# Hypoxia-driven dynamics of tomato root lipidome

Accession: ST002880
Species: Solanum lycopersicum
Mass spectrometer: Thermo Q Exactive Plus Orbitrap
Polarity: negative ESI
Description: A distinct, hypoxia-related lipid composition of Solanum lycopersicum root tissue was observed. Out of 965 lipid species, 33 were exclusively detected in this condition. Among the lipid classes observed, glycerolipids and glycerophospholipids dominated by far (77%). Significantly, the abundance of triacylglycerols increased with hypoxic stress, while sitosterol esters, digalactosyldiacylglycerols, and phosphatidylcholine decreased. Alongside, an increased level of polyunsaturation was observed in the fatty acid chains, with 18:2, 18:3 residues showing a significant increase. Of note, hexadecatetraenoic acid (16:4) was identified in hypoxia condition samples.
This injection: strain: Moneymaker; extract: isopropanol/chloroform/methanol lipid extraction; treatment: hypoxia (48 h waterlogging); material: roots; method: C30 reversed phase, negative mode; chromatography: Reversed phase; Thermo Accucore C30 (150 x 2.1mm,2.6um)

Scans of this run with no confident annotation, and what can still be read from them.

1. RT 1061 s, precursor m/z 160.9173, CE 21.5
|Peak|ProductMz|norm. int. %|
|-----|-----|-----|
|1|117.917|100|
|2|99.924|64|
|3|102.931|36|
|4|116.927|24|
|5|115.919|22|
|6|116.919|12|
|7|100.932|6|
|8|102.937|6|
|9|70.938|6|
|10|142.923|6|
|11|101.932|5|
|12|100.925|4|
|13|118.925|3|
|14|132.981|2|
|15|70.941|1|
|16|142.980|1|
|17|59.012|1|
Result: Likely inorganic or metal-containing ion. The spectrum may be mixed.

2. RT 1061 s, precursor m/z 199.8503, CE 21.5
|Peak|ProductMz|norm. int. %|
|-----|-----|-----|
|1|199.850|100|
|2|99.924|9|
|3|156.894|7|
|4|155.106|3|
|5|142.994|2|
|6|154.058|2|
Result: Likely inorganic or metal-containing ion. This scan alone may not settle the call.

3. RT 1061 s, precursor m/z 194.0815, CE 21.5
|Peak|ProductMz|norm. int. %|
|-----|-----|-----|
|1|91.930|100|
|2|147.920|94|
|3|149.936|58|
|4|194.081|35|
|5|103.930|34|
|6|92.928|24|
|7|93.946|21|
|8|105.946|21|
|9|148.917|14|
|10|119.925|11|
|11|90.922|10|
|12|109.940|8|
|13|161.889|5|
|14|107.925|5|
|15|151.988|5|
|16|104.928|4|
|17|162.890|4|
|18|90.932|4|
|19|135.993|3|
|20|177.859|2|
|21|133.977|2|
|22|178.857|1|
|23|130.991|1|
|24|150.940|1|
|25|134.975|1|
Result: Likely inorganic or metal-containing ion. The spectrum may be mixed.

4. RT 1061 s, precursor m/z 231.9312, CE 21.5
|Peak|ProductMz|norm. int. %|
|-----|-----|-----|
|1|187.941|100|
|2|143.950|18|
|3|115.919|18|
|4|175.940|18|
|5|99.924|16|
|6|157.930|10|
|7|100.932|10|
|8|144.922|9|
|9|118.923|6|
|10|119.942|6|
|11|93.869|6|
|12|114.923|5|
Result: Likely inorganic or metal-containing ion.

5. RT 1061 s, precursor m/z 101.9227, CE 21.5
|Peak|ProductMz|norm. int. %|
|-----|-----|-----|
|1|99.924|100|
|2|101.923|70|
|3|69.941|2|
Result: Likely inorganic or metal-containing ion. The spectrum may be mixed.

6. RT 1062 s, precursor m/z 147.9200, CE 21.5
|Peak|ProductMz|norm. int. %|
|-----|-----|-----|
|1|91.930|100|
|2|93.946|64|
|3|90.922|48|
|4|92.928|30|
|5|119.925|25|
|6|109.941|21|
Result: Likely inorganic or metal-containing ion.

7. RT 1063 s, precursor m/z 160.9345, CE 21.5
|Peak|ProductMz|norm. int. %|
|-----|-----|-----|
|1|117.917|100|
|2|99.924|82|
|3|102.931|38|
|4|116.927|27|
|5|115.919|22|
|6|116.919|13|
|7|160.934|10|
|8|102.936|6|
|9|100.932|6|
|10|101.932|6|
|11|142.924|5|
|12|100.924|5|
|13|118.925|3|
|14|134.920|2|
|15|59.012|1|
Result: Likely inorganic or metal-containing ion. The spectrum may be mixed.

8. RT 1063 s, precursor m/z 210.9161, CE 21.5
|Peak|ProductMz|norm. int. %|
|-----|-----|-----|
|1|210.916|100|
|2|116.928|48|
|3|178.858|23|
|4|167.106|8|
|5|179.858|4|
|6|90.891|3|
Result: Likely inorganic or metal-containing ion.
